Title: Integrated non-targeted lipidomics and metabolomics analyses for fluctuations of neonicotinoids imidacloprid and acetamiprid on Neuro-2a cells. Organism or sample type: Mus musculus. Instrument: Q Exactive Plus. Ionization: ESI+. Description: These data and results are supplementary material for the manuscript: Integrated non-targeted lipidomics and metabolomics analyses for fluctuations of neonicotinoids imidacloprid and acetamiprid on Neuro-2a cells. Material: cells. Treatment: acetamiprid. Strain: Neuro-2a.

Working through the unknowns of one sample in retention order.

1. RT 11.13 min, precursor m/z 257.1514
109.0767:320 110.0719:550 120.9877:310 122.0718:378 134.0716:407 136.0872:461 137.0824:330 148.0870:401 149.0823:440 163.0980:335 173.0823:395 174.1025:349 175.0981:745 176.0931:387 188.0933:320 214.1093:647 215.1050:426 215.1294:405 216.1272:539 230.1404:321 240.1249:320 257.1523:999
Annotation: Ion formula probably C13H17N6+. This ion alone may not settle the call. Estimated probability 0.83.
Fragment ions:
  257.1523: C13H17N6+ (precursor)
  240.1249: C13H14N5+
  230.1404: C12H16N5+
  215.1294: C12H15N4+
  215.1050: C10H11N6+
  214.1093: C11H12N5+
  188.0933: C9H10N5+
  176.0931: C8H10N5+
  175.0981: C9H11N4+
  174.1025: C10H12N3+
  173.0823: C9H9N4+
  163.0980: C8H11N4+
  149.0823: C7H9N4+
  148.0870: C8H10N3+
  137.0824: C6H9N4+
  136.0872: C7H10N3+
  134.0716: C7H8N3+
  122.0718: C6H8N3+
  110.0719: C5H8N3+
  109.0767: C6H9N2+

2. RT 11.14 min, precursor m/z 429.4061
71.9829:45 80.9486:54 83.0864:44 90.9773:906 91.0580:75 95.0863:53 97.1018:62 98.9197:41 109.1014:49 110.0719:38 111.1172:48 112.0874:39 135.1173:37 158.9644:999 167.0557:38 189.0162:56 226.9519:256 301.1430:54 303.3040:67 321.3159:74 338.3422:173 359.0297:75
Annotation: By mass alone: 97.1018 C7H13+, 95.0863 C7H11+.

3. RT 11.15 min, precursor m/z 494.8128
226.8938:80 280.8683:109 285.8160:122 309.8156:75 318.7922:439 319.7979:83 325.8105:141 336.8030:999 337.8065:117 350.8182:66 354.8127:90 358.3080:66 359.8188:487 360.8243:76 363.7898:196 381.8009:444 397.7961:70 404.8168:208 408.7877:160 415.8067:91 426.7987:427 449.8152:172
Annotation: Likely inorganic or metal-containing ion. Estimated probability 0.80.

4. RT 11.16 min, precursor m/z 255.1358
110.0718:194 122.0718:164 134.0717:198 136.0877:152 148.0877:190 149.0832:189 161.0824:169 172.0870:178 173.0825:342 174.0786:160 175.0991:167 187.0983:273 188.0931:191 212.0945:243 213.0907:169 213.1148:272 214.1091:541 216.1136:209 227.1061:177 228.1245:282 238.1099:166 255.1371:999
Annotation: Mass differences fit NH3 to 238.1099, HCN to 228.1245, C2H4 to 227.1061. By mass alone: 149.0832 C7H9N4+, 148.0877 C8H10N3+, 134.0717 C7H8N3+, 122.0718 C6H8N3+, 110.0718 C5H8N3+. Possible markers: 110.0718 (histidine immonium).

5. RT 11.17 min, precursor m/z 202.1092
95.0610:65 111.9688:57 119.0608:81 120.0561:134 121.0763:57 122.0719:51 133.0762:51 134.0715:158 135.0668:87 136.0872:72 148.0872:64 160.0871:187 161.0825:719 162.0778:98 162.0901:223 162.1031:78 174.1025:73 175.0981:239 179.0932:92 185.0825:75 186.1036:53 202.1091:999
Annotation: Ion formula C10H12N5+; adduct and structure open. This scan alone may not settle the call. Estimated probability 0.97.
Fragment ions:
  202.1091: C10H12N5+ (precursor)
  185.0825: C10H9N4+
  175.0981: C9H11N4+
  162.1031: C9H12N3+
  162.0901: C8H10N4+•
  162.0778: C7H8N5+
  161.0825: C8H9N4+
  160.0871: C9H10N3+
  148.0872: C8H10N3+
  136.0872: C7H10N3+
  135.0668: C6H7N4+
  134.0715: C7H8N3+
  133.0762: C8H9N2+
  122.0719: C6H8N3+
  121.0763: C7H9N2+
  120.0561: C6H6N3+
  119.0608: C7H7N2+
  95.0610: C5H7N2+

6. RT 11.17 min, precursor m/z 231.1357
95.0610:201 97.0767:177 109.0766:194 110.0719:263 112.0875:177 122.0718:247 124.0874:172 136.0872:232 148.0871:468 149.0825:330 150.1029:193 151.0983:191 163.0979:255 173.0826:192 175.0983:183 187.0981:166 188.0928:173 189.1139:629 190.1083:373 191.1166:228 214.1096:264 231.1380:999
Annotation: Mass differences fit NH3 to 214.1096. By mass alone: 151.0983 C7H11N4+, 150.1029 C8H12N3+, 148.0871 C8H10N3+, 136.0872 C7H10N3+, 124.0874 C6H10N3+, 122.0718 C6H8N3+, 112.0875 C5H10N3+, 110.0719 C5H8N3+, 109.0766 C6H9N2+, 97.0767 C5H9N2+, 95.0610 C5H7N2+. Possible markers: 110.0719 (histidine immonium).

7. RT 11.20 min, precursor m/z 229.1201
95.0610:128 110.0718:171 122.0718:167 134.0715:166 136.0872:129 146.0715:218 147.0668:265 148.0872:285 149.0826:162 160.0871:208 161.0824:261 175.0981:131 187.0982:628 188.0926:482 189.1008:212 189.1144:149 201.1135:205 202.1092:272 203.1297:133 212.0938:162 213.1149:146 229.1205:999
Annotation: Ion formula probably C11H13N6+. This spectrum alone may not be enough to confirm it. Estimated probability 0.74.
Fragment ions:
  229.1205: C11H13N6+ (precursor)
  212.0938: C11H10N5+
  202.1092: C10H12N5+
  189.1144: C10H13N4+
  187.0982: C10H11N4+
  175.0981: C9H11N4+
  161.0824: C8H9N4+
  160.0871: C9H10N3+
  149.0826: C7H9N4+
  148.0872: C8H10N3+
  147.0668: C7H7N4+
  146.0715: C8H8N3+
  136.0872: C7H10N3+
  134.0715: C7H8N3+
  122.0718: C6H8N3+
  110.0718: C5H8N3+
  95.0610: C5H7N2+

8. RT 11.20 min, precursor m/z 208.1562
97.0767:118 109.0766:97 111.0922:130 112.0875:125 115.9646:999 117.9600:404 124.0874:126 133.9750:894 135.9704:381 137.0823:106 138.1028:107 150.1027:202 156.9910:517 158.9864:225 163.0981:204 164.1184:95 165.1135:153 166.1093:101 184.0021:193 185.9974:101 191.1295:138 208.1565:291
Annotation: Ion formula probably C10H18N5+. This spectrum alone may not be enough to confirm it. Much of the strong signal is not assigned to this ion.

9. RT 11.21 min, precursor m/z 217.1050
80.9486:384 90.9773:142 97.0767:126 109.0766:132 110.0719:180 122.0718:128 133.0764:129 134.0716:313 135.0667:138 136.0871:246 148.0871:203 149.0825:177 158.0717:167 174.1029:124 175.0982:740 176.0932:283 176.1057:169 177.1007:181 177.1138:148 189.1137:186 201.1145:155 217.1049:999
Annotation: By mass alone: 148.0871 C8H10N3+, 136.0871 C7H10N3+, 134.0716 C7H8N3+, 133.0764 C8H9N2+, 122.0718 C6H8N3+, 110.0719 C5H8N3+, 109.0766 C6H9N2+, 97.0767 C5H9N2+. Possible markers: 110.0719 (histidine immonium).

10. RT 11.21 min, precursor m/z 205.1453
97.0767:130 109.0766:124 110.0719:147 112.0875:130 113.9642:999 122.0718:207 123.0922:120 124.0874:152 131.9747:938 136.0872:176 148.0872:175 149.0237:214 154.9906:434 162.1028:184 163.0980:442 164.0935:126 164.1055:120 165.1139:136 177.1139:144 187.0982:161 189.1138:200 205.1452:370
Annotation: Mass differences fit C2H4 to 177.1139, C3H6 to 163.0980. By mass alone: 162.1028 C9H12N3+, 148.0872 C8H10N3+, 136.0872 C7H10N3+, 124.0874 C6H10N3+, 123.0922 C7H11N2+, 122.0718 C6H8N3+, 112.0875 C5H10N3+, 110.0719 C5H8N3+, 109.0766 C6H9N2+, 97.0767 C5H9N2+.

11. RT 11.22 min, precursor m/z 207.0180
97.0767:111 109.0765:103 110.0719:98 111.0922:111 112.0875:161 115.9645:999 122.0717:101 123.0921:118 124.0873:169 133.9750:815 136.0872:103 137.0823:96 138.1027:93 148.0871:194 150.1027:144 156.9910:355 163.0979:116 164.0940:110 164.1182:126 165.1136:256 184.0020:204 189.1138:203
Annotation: Unknown.

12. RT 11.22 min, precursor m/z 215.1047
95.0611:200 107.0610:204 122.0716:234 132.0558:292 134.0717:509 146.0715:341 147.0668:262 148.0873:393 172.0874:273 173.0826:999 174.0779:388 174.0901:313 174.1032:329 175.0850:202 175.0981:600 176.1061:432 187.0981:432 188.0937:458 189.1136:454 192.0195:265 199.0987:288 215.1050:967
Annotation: Ion formula probably C10H11N6+. This spectrum alone may not be enough to confirm it. Estimated probability 0.84.
Fragment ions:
  215.1050: C10H11N6+ (precursor)
  188.0937: C9H10N5+
  175.0981: C9H11N4+
  174.0901: C9H10N4+•
  174.0779: C8H8N5+
  173.0826: C9H9N4+
  148.0873: C8H10N3+
  147.0668: C7H7N4+
  146.0715: C8H8N3+
  134.0717: C7H8N3+
  132.0558: C7H6N3+
  122.0716: C6H8N3+
  107.0610: C6H7N2+
  95.0611: C5H7N2+

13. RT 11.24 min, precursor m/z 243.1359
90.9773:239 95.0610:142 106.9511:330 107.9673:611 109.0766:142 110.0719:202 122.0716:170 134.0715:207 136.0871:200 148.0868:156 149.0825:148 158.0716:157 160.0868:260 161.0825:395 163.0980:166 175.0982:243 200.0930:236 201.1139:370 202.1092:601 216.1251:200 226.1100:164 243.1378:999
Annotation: Ion formula C12H15N6+; adduct and structure open. This ion alone may not settle the call. Estimated probability 0.93.
Fragment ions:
  243.1378: C12H15N6+ (precursor)
  226.1100: C12H12N5+
  216.1251: C11H14N5+
  202.1092: C10H12N5+
  201.1139: C11H13N4+
  175.0982: C9H11N4+
  163.0980: C8H11N4+
  161.0825: C8H9N4+
  160.0868: C9H10N3+
  158.0716: C9H8N3+
  149.0825: C7H9N4+
  148.0868: C8H10N3+
  136.0871: C7H10N3+
  134.0715: C7H8N3+
  122.0716: C6H8N3+
  110.0719: C5H8N3+
  109.0766: C6H9N2+
  95.0610: C5H7N2+

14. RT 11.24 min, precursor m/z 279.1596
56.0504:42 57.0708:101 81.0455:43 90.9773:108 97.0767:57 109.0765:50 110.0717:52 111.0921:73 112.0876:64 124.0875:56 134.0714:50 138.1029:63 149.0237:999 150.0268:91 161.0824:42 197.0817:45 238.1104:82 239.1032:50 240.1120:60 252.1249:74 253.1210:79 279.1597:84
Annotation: Ion C16H23O4+, likely [M+H]+ of C16H22O4; structure open. Estimated probability 0.74.
Fragment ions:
  279.1597: C16H23O4+ (precursor)
  197.0817: C10H13O4+
  161.0824: C7H13O4+
  149.0237: C8H5O3+
  57.0708: C4H9+
Ranked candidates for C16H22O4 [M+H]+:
  0.10 Dibutyl phthalate, CCCCOC(=O)c1ccccc1C(=O)OCCCC
  0.08 Diisobutyl phthalate, CC(C)COC(=O)c1ccccc1C(=O)OCC(C)C
  0.06 Octyl hydrogen phthalate, CCCCCCCCOC(=O)c1ccccc1C(=O)O
  0.76 something else

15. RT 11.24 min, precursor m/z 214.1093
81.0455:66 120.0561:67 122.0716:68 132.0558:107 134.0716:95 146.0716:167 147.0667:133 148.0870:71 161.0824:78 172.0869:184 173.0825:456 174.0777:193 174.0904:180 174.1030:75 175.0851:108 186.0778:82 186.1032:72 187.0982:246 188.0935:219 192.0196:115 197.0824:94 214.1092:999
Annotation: Ion formula probably C11H12N5+. This spectrum alone may not be enough to confirm it. Estimated probability 0.83.
Fragment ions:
  214.1092: C11H12N5+ (precursor)
  197.0824: C11H9N4+
  188.0935: C9H10N5+
  187.0982: C10H11N4+
  186.0778: C9H8N5+
  174.1030: C10H12N3+
  174.0904: C9H10N4+•
  174.0777: C8H8N5+
  173.0825: C9H9N4+
  172.0869: C10H10N3+
  161.0824: C8H9N4+
  148.0870: C8H10N3+
  147.0667: C7H7N4+
  146.0716: C8H8N3+
  134.0716: C7H8N3+
  132.0558: C7H6N3+
  122.0716: C6H8N3+
  120.0561: C6H6N3+
  81.0455: C4H5N2+

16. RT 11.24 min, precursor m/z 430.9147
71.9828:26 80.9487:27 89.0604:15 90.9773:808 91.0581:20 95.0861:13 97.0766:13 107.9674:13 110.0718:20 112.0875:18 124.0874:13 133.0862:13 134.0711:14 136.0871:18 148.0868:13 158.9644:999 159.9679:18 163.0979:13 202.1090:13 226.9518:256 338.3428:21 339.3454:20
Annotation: Probably not a sample metabolite as such: salt cluster ion, C6H6O12Na7+. Estimated probability 0.84.

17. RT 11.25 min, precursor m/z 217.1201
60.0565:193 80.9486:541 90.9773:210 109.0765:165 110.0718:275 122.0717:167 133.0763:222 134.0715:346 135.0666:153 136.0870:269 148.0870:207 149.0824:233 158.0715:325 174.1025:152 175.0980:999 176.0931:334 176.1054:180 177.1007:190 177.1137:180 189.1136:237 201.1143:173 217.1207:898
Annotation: Ion formula probably C10H13N6+. This spectrum alone may not be enough to confirm it. Estimated probability 0.70.
Fragment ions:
  217.1207: C10H13N6+ (precursor)
  176.0931: C8H10N5+
  175.0980: C9H11N4+
  158.0715: C9H8N3+
  149.0824: C7H9N4+
  148.0870: C8H10N3+
  136.0870: C7H10N3+
  135.0666: C6H7N4+
  134.0715: C7H8N3+
  133.0763: C8H9N2+
  122.0717: C6H8N3+
  110.0718: C5H8N3+
  109.0765: C6H9N2+

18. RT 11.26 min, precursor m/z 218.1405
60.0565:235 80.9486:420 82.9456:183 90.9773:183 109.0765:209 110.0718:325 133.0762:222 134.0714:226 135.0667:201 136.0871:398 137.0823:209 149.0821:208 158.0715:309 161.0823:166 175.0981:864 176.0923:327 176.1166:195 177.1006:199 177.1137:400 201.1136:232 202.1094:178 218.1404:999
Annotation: Ion formula probably C11H16N5+. Estimated probability 0.56.
Fragment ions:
  218.1404: C11H16N5+ (precursor)
  202.1094: C10H12N5+
  201.1136: C11H13N4+
  175.0981: C9H11N4+
  161.0823: C8H9N4+
  158.0715: C9H8N3+
  149.0821: C7H9N4+
  137.0823: C6H9N4+
  136.0871: C7H10N3+
  135.0667: C6H7N4+
  134.0714: C7H8N3+
  133.0762: C8H9N2+
  110.0718: C5H8N3+
  109.0765: C6H9N2+

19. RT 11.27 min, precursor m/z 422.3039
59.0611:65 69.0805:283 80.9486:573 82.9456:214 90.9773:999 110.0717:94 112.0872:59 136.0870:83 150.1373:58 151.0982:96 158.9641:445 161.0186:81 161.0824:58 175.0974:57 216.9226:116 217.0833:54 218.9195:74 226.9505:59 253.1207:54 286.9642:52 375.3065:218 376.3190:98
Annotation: By mass alone: 136.0870 C7H10N3+, 112.0872 C5H10N3+, 110.0717 C5H8N3+, 59.0611 C2H7N2+.

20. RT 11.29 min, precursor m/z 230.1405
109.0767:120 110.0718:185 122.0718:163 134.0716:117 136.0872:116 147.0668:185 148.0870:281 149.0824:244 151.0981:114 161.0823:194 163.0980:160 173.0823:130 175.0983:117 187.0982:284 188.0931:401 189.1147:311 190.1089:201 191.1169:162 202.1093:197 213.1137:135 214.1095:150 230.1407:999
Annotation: Ion formula probably C12H16N5+. This ion alone may not settle the call. Estimated probability 0.57.
Fragment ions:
  230.1407: C12H16N5+ (precursor)
  214.1095: C11H12N5+
  213.1137: C12H13N4+
  202.1093: C10H12N5+
  191.1169: C9H13N5+•
  190.1089: C9H12N5+
  189.1147: C10H13N4+
  188.0931: C9H10N5+
  187.0982: C10H11N4+
  175.0983: C9H11N4+
  173.0823: C9H9N4+
  163.0980: C8H11N4+
  161.0823: C8H9N4+
  151.0981: C7H11N4+
  149.0824: C7H9N4+
  148.0870: C8H10N3+
  147.0668: C7H7N4+
  136.0872: C7H10N3+
  134.0716: C7H8N3+
  122.0718: C6H8N3+
  110.0718: C5H8N3+
  109.0767: C6H9N2+

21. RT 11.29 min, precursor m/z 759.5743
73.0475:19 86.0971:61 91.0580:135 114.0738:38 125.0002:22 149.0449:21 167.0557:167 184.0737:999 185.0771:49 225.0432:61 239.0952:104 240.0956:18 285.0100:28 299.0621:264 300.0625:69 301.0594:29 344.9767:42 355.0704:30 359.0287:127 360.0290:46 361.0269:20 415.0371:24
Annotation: Likely the lipid PC 34:2 (C42H80NO8P, [M+H]+). What was isolated is the M+1 isotope of that ion. Estimated probability 0.84.

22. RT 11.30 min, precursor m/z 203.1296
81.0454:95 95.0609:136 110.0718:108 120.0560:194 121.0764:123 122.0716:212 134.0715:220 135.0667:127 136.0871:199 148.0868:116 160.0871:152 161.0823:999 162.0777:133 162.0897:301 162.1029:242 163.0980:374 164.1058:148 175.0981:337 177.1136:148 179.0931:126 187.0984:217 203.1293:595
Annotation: Ion formula probably C11H15N4+. This spectrum alone may not be enough to confirm it. Estimated probability 0.75.
Fragment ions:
  203.1293: C11H15N4+ (precursor)
  187.0984: C10H11N4+
  175.0981: C9H11N4+
  164.1058: C8H12N4+•
  163.0980: C8H11N4+
  162.1029: C9H12N3+
  161.0823: C8H9N4+
  160.0871: C9H10N3+
  148.0868: C8H10N3+
  136.0871: C7H10N3+
  135.0667: C6H7N4+
  134.0715: C7H8N3+
  122.0716: C6H8N3+
  121.0764: C7H9N2+
  120.0560: C6H6N3+
  110.0718: C5H8N3+
  95.0609: C5H7N2+
  81.0454: C4H5N2+
